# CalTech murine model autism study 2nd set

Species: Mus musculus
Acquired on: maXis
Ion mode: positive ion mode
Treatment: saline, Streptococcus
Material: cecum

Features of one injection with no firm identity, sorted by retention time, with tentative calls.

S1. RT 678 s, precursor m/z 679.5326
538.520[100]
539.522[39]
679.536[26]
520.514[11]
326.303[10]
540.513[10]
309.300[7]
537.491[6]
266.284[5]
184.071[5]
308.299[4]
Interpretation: A weak lead: PE-Cer 34:0;O3, C36H75N2O7P, [M+H]+. Confidence 0.59.
Peak formulas, by exact mass: m/z 266.284 C18H36N+; m/z 538.520 C34H68NO3+; m/z 679.536 precursor

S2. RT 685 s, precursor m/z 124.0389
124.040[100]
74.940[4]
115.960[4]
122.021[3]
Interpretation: The ion is C6H6NO2+. A better scan would help confirm this.

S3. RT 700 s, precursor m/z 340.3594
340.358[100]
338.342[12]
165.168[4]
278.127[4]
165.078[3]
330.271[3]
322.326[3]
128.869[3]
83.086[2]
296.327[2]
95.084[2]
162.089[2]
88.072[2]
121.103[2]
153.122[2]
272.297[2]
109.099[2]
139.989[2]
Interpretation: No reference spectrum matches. No formula scored well. Losses from the precursor: C5H8 to 272.297. By mass alone: 121.103 C9H13+, 83.086 C6H11+.

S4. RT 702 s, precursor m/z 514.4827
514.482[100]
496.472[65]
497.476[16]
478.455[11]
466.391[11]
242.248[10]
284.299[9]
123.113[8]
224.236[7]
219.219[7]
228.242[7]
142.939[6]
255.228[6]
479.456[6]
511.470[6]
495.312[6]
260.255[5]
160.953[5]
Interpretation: A weak lead: Cer 31:0;O3, C31H63NO4, [M+H]+.

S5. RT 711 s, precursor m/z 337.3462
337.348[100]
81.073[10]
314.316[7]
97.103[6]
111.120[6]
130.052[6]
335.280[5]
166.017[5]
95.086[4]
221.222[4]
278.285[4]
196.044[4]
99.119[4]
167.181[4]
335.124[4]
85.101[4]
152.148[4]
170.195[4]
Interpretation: Ion formula probably C23H45O+. Another ion of the same compound would help confirm this.

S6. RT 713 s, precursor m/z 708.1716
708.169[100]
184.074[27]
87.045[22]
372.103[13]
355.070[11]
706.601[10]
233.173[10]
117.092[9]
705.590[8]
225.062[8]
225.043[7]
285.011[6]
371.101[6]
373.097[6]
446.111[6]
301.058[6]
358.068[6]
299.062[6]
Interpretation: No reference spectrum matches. No formula scored well. By mass alone: 117.092 C6H13O2+, 87.045 C4H7O2+.

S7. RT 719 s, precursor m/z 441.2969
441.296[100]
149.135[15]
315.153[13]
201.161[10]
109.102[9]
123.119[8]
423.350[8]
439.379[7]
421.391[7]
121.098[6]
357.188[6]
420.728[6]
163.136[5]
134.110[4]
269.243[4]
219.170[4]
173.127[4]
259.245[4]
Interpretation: Ion formula probably C26H42NaO4+. A better scan would help confirm this.

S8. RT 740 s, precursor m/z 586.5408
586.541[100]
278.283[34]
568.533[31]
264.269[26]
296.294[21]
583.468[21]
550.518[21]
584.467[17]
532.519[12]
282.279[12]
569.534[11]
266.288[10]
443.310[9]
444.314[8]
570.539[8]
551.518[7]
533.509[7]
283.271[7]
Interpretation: A weak lead: Cer 35:0;O4, C35H71NO5, [M+H]+.

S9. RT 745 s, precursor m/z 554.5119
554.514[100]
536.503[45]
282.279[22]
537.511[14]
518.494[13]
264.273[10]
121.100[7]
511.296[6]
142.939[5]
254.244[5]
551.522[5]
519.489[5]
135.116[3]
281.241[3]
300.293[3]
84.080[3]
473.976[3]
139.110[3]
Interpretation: C34H68NO4+; most likely C34H67NO4 as [M+H]+. No structure assigned. Confidence 0.88.
Peak formulas, by exact mass: m/z 84.080 C5H10N+; m/z 135.116 C10H15+; m/z 282.279 C18H36NO+; m/z 518.494 C34H64NO2+ loss of 2 H2O; m/z 536.503 C34H66NO3+ loss of H2O; m/z 554.514 precursor

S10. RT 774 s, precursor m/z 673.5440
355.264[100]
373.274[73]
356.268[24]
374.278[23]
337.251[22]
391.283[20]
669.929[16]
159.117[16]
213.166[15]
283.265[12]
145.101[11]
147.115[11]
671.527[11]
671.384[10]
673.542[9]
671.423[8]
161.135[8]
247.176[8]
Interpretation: [M+H]+ of C42H72O6; probably CCCCCCCCC=CCCCCCCCC(=O)OC1CCC2(C)C(C1)CC(O)C1C2CC(O)C2(C)C(C(C)CCC(=O)O)CCC12 or a near isomer. Confidence 0.75.
Possible structures for C42H72O6 [M+H]+ (probability): CCCCCCCCC=CCCCCCCCC(=O)OC1CCC2(C)C(C1)CC(O)C1C2CC(O)C2(C)C(C(C)CCC(=O)O)CCC12, p=10%; not listed, p=90%
Peak formulas, by exact mass: m/z 145.101 C11H13+; m/z 159.117 C12H15+; m/z 283.265 C18H35O2+; m/z 337.251 C24H33O+; m/z 355.264 C24H35O2+; m/z 373.274 C24H37O3+; m/z 391.283 C24H39O4+; m/z 673.542 precursor

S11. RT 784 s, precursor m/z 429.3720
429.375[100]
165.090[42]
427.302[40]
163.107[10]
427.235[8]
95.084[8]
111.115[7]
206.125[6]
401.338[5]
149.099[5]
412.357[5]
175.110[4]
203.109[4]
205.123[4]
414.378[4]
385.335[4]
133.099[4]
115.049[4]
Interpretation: Ion formula probably C29H49O2+.

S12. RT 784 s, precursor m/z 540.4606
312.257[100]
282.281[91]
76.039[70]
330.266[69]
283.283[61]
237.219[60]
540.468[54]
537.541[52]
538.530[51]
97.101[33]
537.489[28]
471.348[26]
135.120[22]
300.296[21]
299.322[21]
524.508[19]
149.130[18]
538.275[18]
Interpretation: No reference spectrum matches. No formula scored well. By mass alone: 97.101 C7H13+, 76.039 C2H6NO2+.

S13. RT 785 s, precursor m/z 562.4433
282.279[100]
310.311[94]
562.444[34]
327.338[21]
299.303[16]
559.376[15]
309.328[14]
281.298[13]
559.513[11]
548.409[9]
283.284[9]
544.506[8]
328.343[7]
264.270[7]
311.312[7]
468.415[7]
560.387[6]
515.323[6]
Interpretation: Ion formula probably C32H61NNaO5+. Another ion of the same compound would help confirm this. Confidence 0.73.
Peak formulas, by exact mass: m/z 264.270 C18H34N+; m/z 282.279 C18H36NO+; m/z 310.311 C20H40NO+; m/z 562.444 precursor

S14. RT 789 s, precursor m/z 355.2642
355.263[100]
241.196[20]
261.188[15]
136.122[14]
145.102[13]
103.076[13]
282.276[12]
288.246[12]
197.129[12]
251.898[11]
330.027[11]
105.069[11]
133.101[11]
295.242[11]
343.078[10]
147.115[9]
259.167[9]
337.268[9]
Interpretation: Ion formula probably C24H35O2+.

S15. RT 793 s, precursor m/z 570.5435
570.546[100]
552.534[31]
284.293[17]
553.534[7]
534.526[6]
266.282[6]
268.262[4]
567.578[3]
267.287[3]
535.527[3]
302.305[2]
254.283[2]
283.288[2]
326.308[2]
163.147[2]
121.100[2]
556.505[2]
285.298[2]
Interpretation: A weak lead: Cer 35:0;O3, C35H71NO4, [M+H]+. Confidence 0.50.
Peak formulas, by exact mass: m/z 121.100 C9H13+; m/z 254.283 C17H36N+; m/z 268.262 C17H34NO+; m/z 302.305 C18H40NO2+; m/z 326.308 C20H40NO2+; m/z 534.526 C35H68NO2+ loss of 2 H2O; m/z 552.534 C35H70NO3+ loss of H2O; m/z 570.546 precursor

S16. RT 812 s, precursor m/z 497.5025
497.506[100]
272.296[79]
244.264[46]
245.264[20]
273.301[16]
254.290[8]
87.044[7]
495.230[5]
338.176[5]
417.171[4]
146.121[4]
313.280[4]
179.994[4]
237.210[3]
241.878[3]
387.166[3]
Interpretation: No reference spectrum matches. Ranked ion formulas (unconfirmed): C31H65N2O2+ (score 0.17, explains 39%). By mass alone: 87.044 C4H7O2+.

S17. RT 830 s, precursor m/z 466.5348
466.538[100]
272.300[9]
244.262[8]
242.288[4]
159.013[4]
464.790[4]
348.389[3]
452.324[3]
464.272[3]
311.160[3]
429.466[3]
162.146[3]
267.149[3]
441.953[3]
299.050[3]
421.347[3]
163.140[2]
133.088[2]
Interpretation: Ion formula probably C32H68N+.

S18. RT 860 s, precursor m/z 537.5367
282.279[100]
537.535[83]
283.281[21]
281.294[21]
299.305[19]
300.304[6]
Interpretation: Ion formula probably C34H69N2O2+. A better scan would help confirm this. Confidence 0.69.
Possible structures for C34H68N2O2 [M+H]+ (probability): N-[2-(hexadecanoylamino)ethyl]hexadecanamide, CCCCCCCCCCCCCCCC(=O)NCCNC(=O)CCCCCCCCCCCCCCC, p=44%; not listed, p=56%
Peak formulas, by exact mass: m/z 281.294 C18H37N2+; m/z 282.279 C18H36NO+; m/z 299.305 C18H39N2O+; m/z 537.535 precursor

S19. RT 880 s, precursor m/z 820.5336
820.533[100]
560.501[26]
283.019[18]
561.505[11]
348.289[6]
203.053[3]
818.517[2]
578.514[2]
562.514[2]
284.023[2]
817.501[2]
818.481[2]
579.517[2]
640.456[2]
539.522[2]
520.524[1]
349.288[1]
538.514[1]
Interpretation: C40H80NNaO12P+; most likely C40H80NO12P as [M+Na]+. No structure assigned. Confidence 0.83.
Peak formulas, by exact mass: m/z 203.053 C6H12NaO6+; m/z 283.019 C6H13NaO9P+; m/z 539.522 C38H67O+; m/z 820.533 precursor

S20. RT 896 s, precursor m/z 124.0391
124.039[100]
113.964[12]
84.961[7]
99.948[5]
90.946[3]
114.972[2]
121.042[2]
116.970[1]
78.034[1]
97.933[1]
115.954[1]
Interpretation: Reads as inorganic or metal-containing ion. Confidence 0.80.
